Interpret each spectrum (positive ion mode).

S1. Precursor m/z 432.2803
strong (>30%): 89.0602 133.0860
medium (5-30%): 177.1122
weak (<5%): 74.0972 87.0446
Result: Likely Nonaethylene glycol, OCCOCCOCCOCCOCCOCCOCCOCCOCCO (C18H38O10, [M+NH4]+). Likely class: Organooxygen compounds. RT = 186 s.
Peak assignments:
m/z 87.0446 C4H7O2+
m/z 89.0602 C4H9O2+ from *CCOCCO
m/z 133.0860 C6H13O3+ from *CCOCCOCCO
m/z 177.1122 C8H17O4+ from *CCOCCOCCOCCO
Ranked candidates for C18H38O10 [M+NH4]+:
88% Nonaethylene glycol, OCCOCCOCCOCCOCCOCCOCCOCCOCCO
12% other

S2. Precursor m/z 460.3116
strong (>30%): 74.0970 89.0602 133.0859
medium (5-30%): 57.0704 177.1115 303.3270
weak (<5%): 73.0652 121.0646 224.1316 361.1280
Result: Ion formula probably C20H46NO10+. RT = 187 s.
Peak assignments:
m/z 57.0704 C4H9+
m/z 89.0602 C4H9O2+
m/z 133.0859 C6H13O3+

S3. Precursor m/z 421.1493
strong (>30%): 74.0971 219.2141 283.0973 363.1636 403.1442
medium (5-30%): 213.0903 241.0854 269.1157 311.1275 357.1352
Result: Ion formula probably C21H25O9+. RT = 188 s

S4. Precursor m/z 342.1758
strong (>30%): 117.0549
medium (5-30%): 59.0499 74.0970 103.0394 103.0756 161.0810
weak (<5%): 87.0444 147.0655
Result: Tentatively COC(=O)COCCOCCOCCOCCOCC(=O)O (C13H24O9, [M+NH4]+). This scan alone may not settle the call. RT = 188 s.
Peak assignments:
m/z 59.0499 C3H7O+
m/z 103.0394 C4H7O3+
m/z 103.0756 C5H11O2+
m/z 117.0549 C5H9O3+
m/z 161.0810 C7H13O4+ loss of C6H15NO5
Ranked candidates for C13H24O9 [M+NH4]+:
54% COC(=O)COCCOCCOCCOCCOCC(=O)O
46% other

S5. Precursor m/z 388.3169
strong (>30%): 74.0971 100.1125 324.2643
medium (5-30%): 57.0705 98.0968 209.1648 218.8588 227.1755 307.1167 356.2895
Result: Ion formula probably C20H42N3O4+. RT = 188 s.
Peak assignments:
m/z 57.0705 C4H9+
m/z 74.0971 C4H12N+
m/z 98.0968 C6H12N+
m/z 100.1125 C6H14N+
m/z 209.1648 C12H21N2O+ loss of C8H21NO3
m/z 227.1755 C12H23N2O2+ loss of C8H19NO2

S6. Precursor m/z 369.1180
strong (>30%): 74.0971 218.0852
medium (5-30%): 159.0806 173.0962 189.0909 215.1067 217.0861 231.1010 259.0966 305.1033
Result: Ion C17H21O9+, likely [M+H]+ of C17H20O9; structure open. RT = 188 s.
Peak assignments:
m/z 159.0806 C11H11O+
m/z 173.0962 C12H13O+ loss of C5H8O8
m/z 189.0909 C12H13O2+ loss of C5H8O7
m/z 215.1067 C14H15O2+ loss of C3H6O7
m/z 217.0861 C13H13O3+ loss of C4H8O6
m/z 259.0966 C15H15O4+ loss of C2H6O5
m/z 305.1033 C16H17O6+ loss of CH2O2 + H2O

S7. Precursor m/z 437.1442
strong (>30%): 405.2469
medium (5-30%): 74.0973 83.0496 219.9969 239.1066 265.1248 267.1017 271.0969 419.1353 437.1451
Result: Ion formula probably C21H25O10+. Some main peaks are unassigned, so the spectrum may be mixed. RT = 190 s

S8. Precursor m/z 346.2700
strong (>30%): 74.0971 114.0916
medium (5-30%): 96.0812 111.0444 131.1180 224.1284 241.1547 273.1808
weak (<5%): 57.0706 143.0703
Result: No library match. Candidate ion formulas, none certain: C17H36N3O4+ 0.77. If C17H36N3O4+: fragments: 273.1808 C13H25N2O4+, 131.1180 C6H15N2O+, 114.0916 C6H12NO+, 111.0444 C6H7O2+, 96.0812 C6H10N+, 74.0971 C4H12N+. RT = 191 s

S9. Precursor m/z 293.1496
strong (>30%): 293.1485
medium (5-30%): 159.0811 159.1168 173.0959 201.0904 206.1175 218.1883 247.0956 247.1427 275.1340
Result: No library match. No formula scored well. Low-mass fragments fit 159.1168 C12H15+. RT = 192 s

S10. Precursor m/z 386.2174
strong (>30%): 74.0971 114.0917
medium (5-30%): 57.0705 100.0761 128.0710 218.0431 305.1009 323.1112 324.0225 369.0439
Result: Ion formula probably C19H32NO7+. The call may need more than this one scan. RT = 193 s.
Peak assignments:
m/z 57.0705 C4H9+
m/z 74.0971 C4H12N+
m/z 100.0761 C5H10NO+
m/z 114.0917 C6H12NO+
m/z 128.0710 C6H10NO2+

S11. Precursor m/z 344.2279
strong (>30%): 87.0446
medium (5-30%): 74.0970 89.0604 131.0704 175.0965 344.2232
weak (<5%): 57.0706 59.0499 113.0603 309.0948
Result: Ion formula probably C14H34NO8+. RT = 194 s.
Peak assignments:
m/z 87.0446 C4H7O2+
m/z 89.0604 C4H9O2+
m/z 131.0704 C6H11O3+
m/z 175.0965 C8H15O4+ loss of C6H19NO4

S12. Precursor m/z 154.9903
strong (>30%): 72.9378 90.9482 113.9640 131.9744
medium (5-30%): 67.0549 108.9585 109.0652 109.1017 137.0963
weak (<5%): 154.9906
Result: Likely inorganic or metal-containing ion. RT = 194 s

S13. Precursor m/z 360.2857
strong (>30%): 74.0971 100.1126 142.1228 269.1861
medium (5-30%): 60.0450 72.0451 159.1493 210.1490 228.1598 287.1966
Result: Ion C18H38N3O4+, likely [M+NH4]+ of C18H34N2O4; structure open. This scan alone may not settle the call. RT = 194 s.
Peak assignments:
m/z 60.0450 C2H6NO+
m/z 72.0451 C3H6NO+
m/z 74.0971 C4H12N+
m/z 100.1126 C6H14N+
m/z 142.1228 C8H16NO+
m/z 159.1493 C8H19N2O+
m/z 228.1598 C12H22NO3+ loss of C6H16N2O
m/z 287.1966 C14H27N2O4+ loss of C4H11N

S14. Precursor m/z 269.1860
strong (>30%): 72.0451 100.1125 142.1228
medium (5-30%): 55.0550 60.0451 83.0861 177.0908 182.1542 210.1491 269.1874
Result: Ion formula probably C14H25N2O3+. RT = 194 s.
Peak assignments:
m/z 55.0550 C4H7+
m/z 60.0451 C2H6NO+
m/z 72.0451 C3H6NO+ loss of C11H19NO2
m/z 83.0861 C6H11+ loss of C8H14N2O3
m/z 100.1125 C6H14N+ loss of C8H11NO3
m/z 142.1228 C8H16NO+ loss of C6H9NO2
m/z 177.0908 C11H13O2+ loss of C3H12N2O
m/z 182.1542 C11H20NO+ loss of C3H5NO2
m/z 210.1491 C12H20NO2+ loss of C2H5NO
m/z 269.1874 precursor

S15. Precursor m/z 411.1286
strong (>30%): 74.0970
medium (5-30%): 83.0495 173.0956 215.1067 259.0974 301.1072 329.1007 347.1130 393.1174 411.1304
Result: Ion C19H23O10+, likely [M+H]+ of C19H22O10; structure open. RT = 196 s.
Peak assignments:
m/z 83.0495 C5H7O+
m/z 173.0956 C12H13O+
m/z 215.1067 C14H15O2+ loss of C5H8O8
m/z 259.0974 C15H15O4+ loss of C4H8O6
m/z 301.1072 C17H17O5+ loss of C2H6O5
m/z 347.1130 C18H19O7+ loss of CH2O2 + H2O
m/z 411.1304 precursor

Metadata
Source given for the study: environmental samples
Instrument: Q Exactive
Study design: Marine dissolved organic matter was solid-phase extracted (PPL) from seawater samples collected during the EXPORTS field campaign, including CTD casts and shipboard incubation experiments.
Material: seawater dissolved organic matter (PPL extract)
Setting: shipboard incubation experiment
Method: LC-MS/MS positive mode, Q Exactive
Project: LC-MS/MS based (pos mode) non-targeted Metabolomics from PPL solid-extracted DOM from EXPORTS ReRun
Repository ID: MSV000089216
